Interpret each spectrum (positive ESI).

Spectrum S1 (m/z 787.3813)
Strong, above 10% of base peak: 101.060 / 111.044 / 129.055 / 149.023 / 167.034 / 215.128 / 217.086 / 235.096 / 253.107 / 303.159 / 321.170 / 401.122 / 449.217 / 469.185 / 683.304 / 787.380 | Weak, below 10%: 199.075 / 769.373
By mass alone: 129.055 C6H9O3+, 111.044 C6H7O2+, 101.060 C5H9O2+. Retention 6.8 min.

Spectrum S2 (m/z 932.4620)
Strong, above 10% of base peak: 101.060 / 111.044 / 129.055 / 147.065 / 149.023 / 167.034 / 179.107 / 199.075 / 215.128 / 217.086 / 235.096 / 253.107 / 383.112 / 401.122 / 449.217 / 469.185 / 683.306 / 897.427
By mass alone: 147.065 C6H11O4+, 129.055 C6H9O3+, 111.044 C6H7O2+, 101.060 C5H9O2+. Retention 6.9 min.

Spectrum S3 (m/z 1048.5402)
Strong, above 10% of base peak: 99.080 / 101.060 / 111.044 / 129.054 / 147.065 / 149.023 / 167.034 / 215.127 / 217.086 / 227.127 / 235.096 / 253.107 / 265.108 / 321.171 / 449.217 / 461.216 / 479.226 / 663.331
By mass alone: 147.065 C6H11O4+, 129.054 C6H9O3+, 111.044 C6H7O2+, 101.060 C5H9O2+, 99.080 C6H11O+. Retention 6.9 min.

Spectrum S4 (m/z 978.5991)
Strong, above 10% of base peak: 101.060 [C5H9O2+] / 111.044 [C6H7O2+] / 129.055 [C6H9O3+] / 147.065 [C6H11O4+] / 197.117 [C11H17O3+] / 215.128 [C11H19O4+] / 283.192 / 301.201 [C16H29O5+] / 429.248 [C22H37O8+] / 515.322 [C27H47O9+] / 643.364 / 857.491 | Weak, below 10%: 83.049 [C5H7O+] / 133.101 / 179.106 [C11H15O2+] / 215.149 / 452.916 / 729.442 [C38H65O13+]
Best ion formula, uncertain: C49H88NO18+. Retention 6.9 min.

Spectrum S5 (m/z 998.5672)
Strong, above 10% of base peak: 101.060 [C5H9O2+] / 111.044 [C6H7O2+] / 129.055 [C6H9O3+] / 147.065 [C6H11O4+] / 149.023 [C8H5O3+] / 167.034 [C8H7O4+] / 179.107 [C11H15O2+] / 197.117 [C11H17O3+] / 215.128 [C11H19O4+] / 217.086 [C13H13O3+] / 235.096 [C13H15O4+] / 301.201 [C16H29O5+] / 321.170 [C18H25O5+] / 429.248 [C22H37O8+] / 449.217 [C24H33O8+] / 535.291 / 663.337 [C35H51O12+] / 877.457
Ion C51H84NO18+, likely [M+NH4]+ of C51H80O18; structure open. Retention 7.1 min.

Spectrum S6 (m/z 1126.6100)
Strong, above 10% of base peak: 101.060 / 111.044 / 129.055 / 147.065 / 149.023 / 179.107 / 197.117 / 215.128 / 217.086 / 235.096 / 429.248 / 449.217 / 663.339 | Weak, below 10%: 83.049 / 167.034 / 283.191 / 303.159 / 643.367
By mass alone: 147.065 C6H11O4+, 129.055 C6H9O3+, 111.044 C6H7O2+, 101.060 C5H9O2+, 83.049 C5H7O+. Retention 7.2 min.

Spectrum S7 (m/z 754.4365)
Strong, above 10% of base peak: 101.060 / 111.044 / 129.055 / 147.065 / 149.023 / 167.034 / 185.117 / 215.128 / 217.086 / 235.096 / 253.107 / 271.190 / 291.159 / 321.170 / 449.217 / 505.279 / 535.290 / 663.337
Formula candidates: C39H64NO13+, score 0.73. If C39H64NO13+: main product ions: 535.290 C29H43O9+, 505.279 C28H41O8+, 449.217 C24H33O8+, 321.170 C18H25O5+, 291.159 C17H23O4+, 271.190 C15H27O4+, 253.107 C13H17O5+, 235.096 C13H15O4+, 217.086 C13H13O3+, 215.128 C11H19O4+, 185.117 C10H17O3+, 167.034 C8H7O4+, 149.023 C8H5O3+, 147.065 C6H11O4+, 129.055 C6H9O3+, 111.044 C6H7O2+, 101.060 C5H9O2+. Retention 7.3 min.

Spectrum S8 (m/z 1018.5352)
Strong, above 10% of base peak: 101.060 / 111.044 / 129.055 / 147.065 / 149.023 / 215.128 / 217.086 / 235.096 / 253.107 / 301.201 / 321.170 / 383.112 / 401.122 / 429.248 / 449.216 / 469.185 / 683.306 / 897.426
By mass alone: 147.065 C6H11O4+, 129.055 C6H9O3+, 111.044 C6H7O2+, 101.060 C5H9O2+. Retention 7.4 min.

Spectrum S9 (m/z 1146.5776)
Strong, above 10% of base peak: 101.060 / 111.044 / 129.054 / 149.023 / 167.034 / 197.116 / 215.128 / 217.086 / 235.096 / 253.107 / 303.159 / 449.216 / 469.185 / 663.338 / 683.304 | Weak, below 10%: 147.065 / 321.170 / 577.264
By mass alone: 147.065 C6H11O4+, 129.054 C6H9O3+, 111.044 C6H7O2+, 101.060 C5H9O2+. Retention 7.4 min.

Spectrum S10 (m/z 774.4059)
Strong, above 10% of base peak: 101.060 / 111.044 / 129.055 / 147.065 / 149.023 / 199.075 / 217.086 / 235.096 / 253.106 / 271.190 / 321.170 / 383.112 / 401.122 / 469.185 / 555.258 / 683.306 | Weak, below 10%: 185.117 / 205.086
By mass alone: 147.065 C6H11O4+, 129.055 C6H9O3+, 111.044 C6H7O2+, 101.060 C5H9O2+. Retention 7.5 min.

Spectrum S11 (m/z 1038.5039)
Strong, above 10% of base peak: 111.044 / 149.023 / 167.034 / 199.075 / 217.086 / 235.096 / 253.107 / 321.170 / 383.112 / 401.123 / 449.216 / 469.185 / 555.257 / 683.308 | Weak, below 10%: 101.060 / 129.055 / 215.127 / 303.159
By mass alone: 129.055 C6H9O3+, 111.044 C6H7O2+, 101.060 C5H9O2+. Retention 7.6 min.

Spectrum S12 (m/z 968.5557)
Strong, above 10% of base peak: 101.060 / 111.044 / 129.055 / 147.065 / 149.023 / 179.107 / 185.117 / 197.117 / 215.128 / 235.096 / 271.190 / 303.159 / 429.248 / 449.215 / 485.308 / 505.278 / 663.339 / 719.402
By mass alone: 129.055 C6H9O3+, 111.044 C6H7O2+, 101.060 C5H9O2+. Retention 7.7 min.

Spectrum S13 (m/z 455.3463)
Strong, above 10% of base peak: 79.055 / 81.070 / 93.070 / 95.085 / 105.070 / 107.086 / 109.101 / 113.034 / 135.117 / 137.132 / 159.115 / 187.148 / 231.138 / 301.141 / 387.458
Formula candidates: C25H47N2O5+, score 0.14. By mass alone: 137.132 C10H17+, 135.117 C10H15+, 109.101 C8H13+, 107.086 C8H11+, 105.070 C8H9+, 95.085 C7H11+, 93.070 C7H9+, 81.070 C6H9+, 79.055 C6H7+. Retention 7.9 min.

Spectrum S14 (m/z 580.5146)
Strong, above 10% of base peak: 85.101 [C6H13+] / 117.091 [C6H13O2+] / 313.310 [C20H41O2+] | Weak, below 10%: 83.086 [C6H11+] / 93.070 [C7H9+] / 95.086 [C7H11+] / 97.101 [C7H13+] / 99.117 [C7H15+] / 110.965 / 128.036 / 197.226 [C14H29+] / 255.268 [C17H35O+] / 308.199 / 366.704 / 419.660 / 461.699 / 473.446 / 577.972
Ion C32H70NO7+, likely [M+NH4]+ of C32H66O7; structure open. Class: Organooxygen compounds. Retention 8.8 min.
Structure candidates for C32H66O7 [M+NH4]+, most likely first: CCCCCCCCCCCCCCOCC(C)OCC(C)OCC(C)OCC(C)OCC(C)OCC(C)O (in silico), p=19%; something else, p=81%

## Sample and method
Study organism: Homo sapiens
MS platform: Q Exactive
Study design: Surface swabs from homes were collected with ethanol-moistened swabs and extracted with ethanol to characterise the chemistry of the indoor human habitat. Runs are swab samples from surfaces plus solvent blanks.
Extract: ethanol
Material: surface swab
Setting: house
Title: Homechem LCMS data
